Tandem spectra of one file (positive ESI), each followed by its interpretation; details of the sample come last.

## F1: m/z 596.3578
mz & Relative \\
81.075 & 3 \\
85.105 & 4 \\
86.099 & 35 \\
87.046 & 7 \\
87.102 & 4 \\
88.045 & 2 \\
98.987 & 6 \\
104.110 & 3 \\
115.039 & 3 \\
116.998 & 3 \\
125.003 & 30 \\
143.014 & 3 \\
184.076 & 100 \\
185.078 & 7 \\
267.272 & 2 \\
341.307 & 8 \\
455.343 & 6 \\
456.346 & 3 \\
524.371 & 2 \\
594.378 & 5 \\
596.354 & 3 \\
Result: Ion formula probably C28H55NO10P+. Likely class: Glycerophospholipids. (p = 0.87). Eluted at 2.9 min.
Peak formulas, by exact mass: 596.354 C28H55NO10P+ precursor | 341.307 C21H41O3+ | 87.046 C4H7O2+

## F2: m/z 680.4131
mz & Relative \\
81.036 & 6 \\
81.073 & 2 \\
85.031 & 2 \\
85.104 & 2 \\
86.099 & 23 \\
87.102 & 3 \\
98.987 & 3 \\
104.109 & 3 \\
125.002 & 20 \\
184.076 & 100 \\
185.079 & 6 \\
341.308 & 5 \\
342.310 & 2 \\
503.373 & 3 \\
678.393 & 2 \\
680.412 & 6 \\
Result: Ion formula probably C33H63NO11P+. Eluted at 2.9 min.

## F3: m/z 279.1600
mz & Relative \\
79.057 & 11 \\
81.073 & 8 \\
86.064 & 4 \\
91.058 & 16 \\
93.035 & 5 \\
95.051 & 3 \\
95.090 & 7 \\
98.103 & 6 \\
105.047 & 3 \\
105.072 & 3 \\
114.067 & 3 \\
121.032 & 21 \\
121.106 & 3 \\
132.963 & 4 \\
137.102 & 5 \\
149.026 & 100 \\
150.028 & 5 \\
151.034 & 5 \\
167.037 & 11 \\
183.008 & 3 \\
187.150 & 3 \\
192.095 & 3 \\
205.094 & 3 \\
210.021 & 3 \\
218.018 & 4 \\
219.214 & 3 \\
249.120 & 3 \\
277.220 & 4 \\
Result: Likely formula C16H22O4 ([M+H]+, ion C16H23O4+). Much of the strong signal is not assigned to this ion. Eluted at 3.0 min.

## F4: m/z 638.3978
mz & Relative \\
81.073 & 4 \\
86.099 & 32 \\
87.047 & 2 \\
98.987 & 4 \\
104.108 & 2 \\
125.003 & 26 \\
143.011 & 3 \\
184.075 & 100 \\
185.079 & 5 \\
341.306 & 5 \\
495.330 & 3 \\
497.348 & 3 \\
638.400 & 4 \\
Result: A weak lead: PC 23:1;O2, C31H60NO10P, [M+H]+. (p = 0.62). Eluted at 2.9 min.
Peak formulas, by exact mass: 638.400 C31H61NO10P+ precursor | 341.306 C21H41O3+

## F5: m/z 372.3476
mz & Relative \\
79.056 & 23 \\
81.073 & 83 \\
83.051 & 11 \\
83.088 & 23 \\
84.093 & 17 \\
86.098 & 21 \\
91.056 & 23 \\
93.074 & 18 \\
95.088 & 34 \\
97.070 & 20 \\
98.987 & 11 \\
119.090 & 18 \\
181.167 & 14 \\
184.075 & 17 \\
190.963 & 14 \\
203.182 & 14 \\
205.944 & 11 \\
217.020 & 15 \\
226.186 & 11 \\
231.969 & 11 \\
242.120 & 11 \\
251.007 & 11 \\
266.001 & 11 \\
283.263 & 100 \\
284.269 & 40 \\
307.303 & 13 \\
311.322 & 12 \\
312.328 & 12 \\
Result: Ion formula probably C22H46NO3+. Much of the strong signal is not assigned to this ion. Eluted at 2.9 min.

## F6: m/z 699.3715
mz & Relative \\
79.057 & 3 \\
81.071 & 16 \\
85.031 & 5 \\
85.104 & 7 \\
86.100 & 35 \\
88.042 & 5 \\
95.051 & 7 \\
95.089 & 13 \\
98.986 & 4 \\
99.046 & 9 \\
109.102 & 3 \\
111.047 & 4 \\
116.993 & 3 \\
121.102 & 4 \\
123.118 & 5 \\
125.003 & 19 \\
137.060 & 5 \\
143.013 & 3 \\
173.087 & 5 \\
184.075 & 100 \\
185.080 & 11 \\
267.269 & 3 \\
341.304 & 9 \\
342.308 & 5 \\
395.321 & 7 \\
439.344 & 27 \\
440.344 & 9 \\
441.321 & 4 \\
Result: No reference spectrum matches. Formula: undetermined. Eluted at 3.0 min.

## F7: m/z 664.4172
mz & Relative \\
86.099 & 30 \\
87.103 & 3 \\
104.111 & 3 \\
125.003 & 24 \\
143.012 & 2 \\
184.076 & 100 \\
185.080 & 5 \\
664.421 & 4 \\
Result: Ion formula probably C33H63NO10P+. Eluted at 3.0 min.

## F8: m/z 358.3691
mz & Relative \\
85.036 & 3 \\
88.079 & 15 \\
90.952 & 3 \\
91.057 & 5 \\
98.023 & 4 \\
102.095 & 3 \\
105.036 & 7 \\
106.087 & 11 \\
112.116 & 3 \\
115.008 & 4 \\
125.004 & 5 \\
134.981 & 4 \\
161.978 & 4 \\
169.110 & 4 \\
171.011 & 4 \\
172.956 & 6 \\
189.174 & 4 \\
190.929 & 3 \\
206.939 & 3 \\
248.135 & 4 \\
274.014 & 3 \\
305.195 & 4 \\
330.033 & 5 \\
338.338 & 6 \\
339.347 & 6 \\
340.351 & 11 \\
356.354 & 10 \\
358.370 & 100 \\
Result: Ion formula probably C22H48NO2+. Eluted at 3.0 min.

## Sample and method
Listed for the study as a whole: Mus musculus, Leishmania major
Mass spectrometer: maXis
Preparation in this study: Tissue homogenized with a bead in 50% methanol (aqueous), then 3:1 dichloromethane:methanol (organic). Kinetex C8 column, water/acetonitrile with 0.1% formic acid, maXis Impact HD QTOF, positive mode, data-dependent MS/MS.
Dataset: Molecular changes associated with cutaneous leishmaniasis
